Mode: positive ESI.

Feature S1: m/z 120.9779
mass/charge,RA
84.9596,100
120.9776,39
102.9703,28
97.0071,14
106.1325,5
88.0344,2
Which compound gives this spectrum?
Likely inorganic or metal-containing ion. This scan alone may not settle the call. (p = 0.73). RT 2.7 min.

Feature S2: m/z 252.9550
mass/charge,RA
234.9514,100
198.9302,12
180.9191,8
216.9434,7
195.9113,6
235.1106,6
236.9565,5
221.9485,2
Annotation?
Likely inorganic or metal-containing ion. (p = 0.80). RT 2.7 min.

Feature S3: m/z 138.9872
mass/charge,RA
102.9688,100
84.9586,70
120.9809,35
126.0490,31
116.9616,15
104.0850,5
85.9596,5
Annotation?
Likely inorganic or metal-containing ion. This scan alone may not settle the call. (p = 0.77). RT 2.8 min.

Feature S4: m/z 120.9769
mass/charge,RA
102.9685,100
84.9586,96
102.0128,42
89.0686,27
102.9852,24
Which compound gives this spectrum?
Likely inorganic or metal-containing ion. This scan alone may not settle the call. (p = 0.74). RT 2.8 min.

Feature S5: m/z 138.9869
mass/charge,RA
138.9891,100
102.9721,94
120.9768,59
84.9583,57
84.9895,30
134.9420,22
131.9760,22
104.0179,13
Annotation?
Likely inorganic or metal-containing ion. This scan alone may not settle the call. (p = 0.74). RT 2.8 min.

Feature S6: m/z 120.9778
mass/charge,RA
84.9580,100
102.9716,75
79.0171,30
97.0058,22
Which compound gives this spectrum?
Likely inorganic or metal-containing ion. This scan alone may not settle the call. (p = 0.78). RT 3.1 min.

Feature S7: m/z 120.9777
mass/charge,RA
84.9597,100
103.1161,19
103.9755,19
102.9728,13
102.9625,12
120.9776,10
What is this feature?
Likely inorganic or metal-containing ion. This scan alone may not settle the call. (p = 0.77). RT 3.1 min.

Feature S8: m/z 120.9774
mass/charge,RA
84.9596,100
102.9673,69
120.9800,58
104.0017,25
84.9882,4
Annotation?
Likely inorganic or metal-containing ion. This scan alone may not settle the call. (p = 0.78). RT 3.2 min.

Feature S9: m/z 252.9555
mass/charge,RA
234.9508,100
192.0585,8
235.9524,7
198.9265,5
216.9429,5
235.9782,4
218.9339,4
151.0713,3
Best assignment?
Likely inorganic or metal-containing ion. (p = 0.80). RT 3.2 min.

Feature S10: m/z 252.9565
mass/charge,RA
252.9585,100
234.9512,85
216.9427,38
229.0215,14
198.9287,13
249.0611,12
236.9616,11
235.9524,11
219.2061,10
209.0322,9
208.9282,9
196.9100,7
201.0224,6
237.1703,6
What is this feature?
Likely inorganic or metal-containing ion. (p = 0.80). RT 3.3 min.

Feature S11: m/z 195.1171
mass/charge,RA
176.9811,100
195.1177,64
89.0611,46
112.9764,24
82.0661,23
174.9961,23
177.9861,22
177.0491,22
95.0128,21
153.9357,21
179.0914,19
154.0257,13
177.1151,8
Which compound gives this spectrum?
Not annotated. RT 3.3 min.

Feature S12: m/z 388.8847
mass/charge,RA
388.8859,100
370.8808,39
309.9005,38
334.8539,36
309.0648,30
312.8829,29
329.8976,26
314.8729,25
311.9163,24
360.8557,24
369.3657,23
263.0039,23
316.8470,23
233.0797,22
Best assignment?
Losses from the precursor: C2H4 to 360.8557, 3 H2O to 334.8539. RT 3.3 min.

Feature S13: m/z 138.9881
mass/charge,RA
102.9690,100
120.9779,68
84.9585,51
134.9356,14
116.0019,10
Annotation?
Likely inorganic or metal-containing ion. This scan alone may not settle the call. (p = 0.73). RT 3.3 min.

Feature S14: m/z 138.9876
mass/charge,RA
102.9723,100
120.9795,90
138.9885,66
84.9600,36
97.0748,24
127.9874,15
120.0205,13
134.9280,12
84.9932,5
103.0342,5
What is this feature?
Likely inorganic or metal-containing ion. This scan alone may not settle the call. (p = 0.72). RT 3.4 min.

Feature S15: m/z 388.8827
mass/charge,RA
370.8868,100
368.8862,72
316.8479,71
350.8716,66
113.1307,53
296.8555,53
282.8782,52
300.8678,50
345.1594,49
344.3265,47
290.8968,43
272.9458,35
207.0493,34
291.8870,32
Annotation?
Unassigned. RT 3.4 min.

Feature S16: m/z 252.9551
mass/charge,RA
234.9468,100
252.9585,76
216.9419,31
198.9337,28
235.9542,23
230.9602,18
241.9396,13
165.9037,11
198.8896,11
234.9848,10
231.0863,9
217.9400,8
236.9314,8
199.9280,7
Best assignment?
Likely inorganic or metal-containing ion. (p = 0.80). RT 3.4 min.

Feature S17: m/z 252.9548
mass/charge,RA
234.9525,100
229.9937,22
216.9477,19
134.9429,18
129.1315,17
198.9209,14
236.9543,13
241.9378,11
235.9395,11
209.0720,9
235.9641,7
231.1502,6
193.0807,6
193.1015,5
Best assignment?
Likely inorganic or metal-containing ion. This scan alone may not settle the call. (p = 0.78). RT 3.7 min.

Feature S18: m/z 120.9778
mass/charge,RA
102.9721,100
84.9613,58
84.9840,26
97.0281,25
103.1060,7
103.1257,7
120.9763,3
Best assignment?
Likely inorganic or metal-containing ion. This scan alone may not settle the call. (p = 0.77). RT 3.8 min.

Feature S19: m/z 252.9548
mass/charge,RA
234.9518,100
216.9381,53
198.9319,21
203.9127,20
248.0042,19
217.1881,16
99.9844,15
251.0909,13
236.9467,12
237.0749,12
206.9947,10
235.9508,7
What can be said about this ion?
Likely inorganic or metal-containing ion. (p = 0.80). RT 3.8 min.

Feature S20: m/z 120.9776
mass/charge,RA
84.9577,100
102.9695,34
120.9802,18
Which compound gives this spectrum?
Likely inorganic or metal-containing ion. This scan alone may not settle the call. (p = 0.76). RT 3.8 min.

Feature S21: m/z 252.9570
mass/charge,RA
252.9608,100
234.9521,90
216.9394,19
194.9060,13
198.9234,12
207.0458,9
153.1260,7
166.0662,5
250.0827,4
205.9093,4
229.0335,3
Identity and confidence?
Likely inorganic or metal-containing ion. (p = 0.80). RT 3.8 min.

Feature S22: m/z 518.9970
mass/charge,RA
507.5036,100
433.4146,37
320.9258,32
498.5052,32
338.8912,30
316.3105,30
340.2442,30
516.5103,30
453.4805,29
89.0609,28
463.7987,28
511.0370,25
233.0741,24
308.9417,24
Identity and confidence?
No annotation. RT 3.8 min.

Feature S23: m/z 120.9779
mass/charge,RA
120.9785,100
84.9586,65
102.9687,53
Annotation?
Likely inorganic or metal-containing ion. This scan alone may not settle the call. (p = 0.77). RT 3.8 min.

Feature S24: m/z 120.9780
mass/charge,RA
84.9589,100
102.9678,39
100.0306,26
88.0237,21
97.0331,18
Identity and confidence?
Likely inorganic or metal-containing ion. (p = 0.80). RT 3.8 min.

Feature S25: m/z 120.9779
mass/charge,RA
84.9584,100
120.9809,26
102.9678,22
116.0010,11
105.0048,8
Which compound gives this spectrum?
Likely inorganic or metal-containing ion. (p = 0.80). RT 3.9 min.

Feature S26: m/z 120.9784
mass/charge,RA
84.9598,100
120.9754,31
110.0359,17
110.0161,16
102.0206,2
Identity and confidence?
Likely inorganic or metal-containing ion. This scan alone may not settle the call. (p = 0.78). RT 3.9 min.

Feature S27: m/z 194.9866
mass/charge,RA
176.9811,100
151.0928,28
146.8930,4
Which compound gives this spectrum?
Likely inorganic or metal-containing ion. This scan alone may not settle the call. (p = 0.70). RT 3.9 min.

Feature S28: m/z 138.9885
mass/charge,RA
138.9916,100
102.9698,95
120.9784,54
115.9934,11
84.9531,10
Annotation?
Likely inorganic or metal-containing ion. This scan alone may not settle the call. (p = 0.76). RT 3.9 min.

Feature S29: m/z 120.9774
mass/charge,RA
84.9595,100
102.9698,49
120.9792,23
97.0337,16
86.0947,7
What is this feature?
Likely inorganic or metal-containing ion. (p = 0.80). RT 4.3 min.

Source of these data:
Instrument: maXis
Study design: Skin swabs from healthy women were analysed by LC-MS/MS to study chemical changes on facial skin relevant to a beauty product. Samples come from several skin sites (A and B series, sites 01-03) across panelists and plates, with blanks and a reference personal care product.
Run type: blank
Method: C18 reverse phase, ESI positive, maXis
Study: Shiseido skin samples
